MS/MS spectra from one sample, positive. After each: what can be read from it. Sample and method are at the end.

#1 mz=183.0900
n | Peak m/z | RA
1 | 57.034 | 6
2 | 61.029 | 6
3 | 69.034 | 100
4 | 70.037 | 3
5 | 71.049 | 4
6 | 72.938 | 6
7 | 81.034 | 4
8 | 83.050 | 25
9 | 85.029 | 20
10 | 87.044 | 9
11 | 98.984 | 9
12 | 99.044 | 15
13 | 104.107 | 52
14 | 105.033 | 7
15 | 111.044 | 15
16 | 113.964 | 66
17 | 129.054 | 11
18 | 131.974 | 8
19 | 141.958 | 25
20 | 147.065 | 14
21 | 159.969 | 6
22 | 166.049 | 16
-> Fragments with one fitting formula: 111.044 C6H7O2+, 104.107 C5H14NO+, 61.029 C2H5O2+. Often a marker: 104.107 (choline); isomers are possible. RT = 135 s

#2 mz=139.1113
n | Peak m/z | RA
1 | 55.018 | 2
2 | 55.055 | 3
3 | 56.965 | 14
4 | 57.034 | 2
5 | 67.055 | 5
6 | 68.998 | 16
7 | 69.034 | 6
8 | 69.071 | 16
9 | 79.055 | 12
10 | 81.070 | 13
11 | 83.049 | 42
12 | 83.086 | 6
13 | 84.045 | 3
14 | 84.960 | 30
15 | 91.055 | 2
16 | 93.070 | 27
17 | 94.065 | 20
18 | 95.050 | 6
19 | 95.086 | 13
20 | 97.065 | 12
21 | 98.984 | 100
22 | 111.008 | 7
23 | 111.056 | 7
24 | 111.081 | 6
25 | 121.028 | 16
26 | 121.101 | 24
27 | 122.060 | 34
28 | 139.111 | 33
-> C9H15O+; most likely C9H14O as [M+H]+. No structure assigned. Some main peaks are unassigned, so the spectrum may be mixed. RT = 136 s

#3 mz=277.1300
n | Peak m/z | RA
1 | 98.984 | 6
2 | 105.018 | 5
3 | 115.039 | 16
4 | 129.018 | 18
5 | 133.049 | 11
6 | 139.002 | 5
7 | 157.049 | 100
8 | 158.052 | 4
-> Fragments with one fitting formula: 115.039 C5H7O3+, 105.018 C3H5O4+. RT = 137 s

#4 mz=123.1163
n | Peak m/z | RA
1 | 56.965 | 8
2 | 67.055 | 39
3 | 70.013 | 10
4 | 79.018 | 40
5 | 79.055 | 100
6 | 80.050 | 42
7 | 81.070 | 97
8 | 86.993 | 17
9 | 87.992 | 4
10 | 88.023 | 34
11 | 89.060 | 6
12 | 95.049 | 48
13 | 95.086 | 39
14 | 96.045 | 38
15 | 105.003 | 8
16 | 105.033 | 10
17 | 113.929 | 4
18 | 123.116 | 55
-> Ion formula probably C9H15+. RT = 138 s.
Fragment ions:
123.116 precursor
95.086 C7H11+
81.070 C6H9+
79.055 C6H7+
67.055 C5H7+

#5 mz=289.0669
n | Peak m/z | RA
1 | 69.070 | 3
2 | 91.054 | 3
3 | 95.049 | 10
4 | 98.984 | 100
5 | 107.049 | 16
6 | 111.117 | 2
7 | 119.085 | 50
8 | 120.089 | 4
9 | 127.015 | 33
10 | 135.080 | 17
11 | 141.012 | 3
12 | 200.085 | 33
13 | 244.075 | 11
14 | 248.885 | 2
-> C8H18O9P+; most likely C8H17O9P as [M+H]+. No structure assigned. RT = 138 s.
Fragment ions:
127.015 C2H8O4P+
107.049 C7H7O+
98.984 H4O4P+
95.049 C6H7O+
Possible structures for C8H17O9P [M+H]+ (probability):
0.46 ethyl (2,3,4,5,6-pentahydroxycyclohexyl) hydrogen phosphate, CCOP(=O)(O)OC1C(O)C(O)C(O)C(O)C1O
0.54 not listed

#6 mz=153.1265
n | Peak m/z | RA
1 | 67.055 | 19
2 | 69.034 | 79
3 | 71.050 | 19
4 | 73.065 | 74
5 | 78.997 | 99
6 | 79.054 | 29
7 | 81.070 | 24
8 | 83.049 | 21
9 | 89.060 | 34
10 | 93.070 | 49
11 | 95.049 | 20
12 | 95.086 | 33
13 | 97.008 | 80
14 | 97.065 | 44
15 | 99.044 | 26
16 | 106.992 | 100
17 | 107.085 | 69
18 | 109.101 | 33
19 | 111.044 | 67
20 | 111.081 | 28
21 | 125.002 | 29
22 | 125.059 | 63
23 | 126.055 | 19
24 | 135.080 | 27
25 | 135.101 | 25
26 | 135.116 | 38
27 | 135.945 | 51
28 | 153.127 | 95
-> C10H17O+; most likely C10H16O as [M+H]+. No structure assigned. RT = 138 s

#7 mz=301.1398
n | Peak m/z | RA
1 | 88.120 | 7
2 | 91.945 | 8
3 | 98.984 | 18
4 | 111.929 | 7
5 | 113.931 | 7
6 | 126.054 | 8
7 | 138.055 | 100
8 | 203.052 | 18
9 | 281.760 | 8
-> Ion formula probably C14H17N6O2+. RT = 139 s.
Fragment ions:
138.055 C7H8NO2+
126.054 C6H8NO2+

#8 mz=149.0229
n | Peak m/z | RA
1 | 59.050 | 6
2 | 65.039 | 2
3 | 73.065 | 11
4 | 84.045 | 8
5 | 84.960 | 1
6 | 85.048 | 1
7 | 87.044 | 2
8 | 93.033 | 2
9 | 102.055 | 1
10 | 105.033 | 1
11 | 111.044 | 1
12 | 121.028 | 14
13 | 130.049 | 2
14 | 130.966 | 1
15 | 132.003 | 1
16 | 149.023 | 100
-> Composition C8H5O3+; not identified further. RT = 140 s

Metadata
Organisms in the study include: Bacteria, Fungi
Acquired on: Q Exactive Plus
This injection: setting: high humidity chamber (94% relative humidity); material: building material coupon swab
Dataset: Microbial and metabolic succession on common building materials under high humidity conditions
